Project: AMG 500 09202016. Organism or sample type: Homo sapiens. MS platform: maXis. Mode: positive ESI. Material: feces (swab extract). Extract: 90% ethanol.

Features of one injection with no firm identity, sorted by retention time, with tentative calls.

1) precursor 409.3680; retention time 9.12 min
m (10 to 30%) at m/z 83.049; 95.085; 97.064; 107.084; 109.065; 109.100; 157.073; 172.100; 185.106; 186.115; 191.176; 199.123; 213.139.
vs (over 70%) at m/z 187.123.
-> Fragments with one fitting formula: 109.065 C7H9O+.

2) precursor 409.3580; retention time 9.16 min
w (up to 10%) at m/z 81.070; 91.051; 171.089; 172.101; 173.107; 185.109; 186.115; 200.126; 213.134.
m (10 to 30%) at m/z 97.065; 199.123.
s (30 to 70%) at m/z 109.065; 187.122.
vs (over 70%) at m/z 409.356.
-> Fragments with one fitting formula: 173.107 C11H13N2+, 109.065 C7H9O+, 97.065 C6H9O+, 81.070 C6H9+.

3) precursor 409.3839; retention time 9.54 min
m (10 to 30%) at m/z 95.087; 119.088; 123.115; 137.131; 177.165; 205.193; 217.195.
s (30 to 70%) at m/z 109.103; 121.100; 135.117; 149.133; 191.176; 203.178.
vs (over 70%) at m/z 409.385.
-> The ion is C30H49+. This scan alone may not settle the call.

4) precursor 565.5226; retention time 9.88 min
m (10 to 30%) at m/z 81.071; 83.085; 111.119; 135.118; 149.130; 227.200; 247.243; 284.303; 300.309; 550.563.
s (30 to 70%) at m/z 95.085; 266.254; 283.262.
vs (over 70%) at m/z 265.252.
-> Fragments with one fitting formula: 95.085 C7H11+.

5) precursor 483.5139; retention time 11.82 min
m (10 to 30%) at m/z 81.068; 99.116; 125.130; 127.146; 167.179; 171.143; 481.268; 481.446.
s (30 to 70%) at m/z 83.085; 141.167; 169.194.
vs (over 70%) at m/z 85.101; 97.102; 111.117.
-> Ranked ion formulas (unconfirmed): C32H67O2+ 0.69. Top candidate: [M+H]+ of C32H66O2. Assuming C32H67O2+: assigned ions: 169.194 C12H25+, 167.179 C12H23+, 111.117 C8H15+, 99.116 C7H15+, 97.102 C7H13+, 85.101 C6H13+, 83.085 C6H11+.
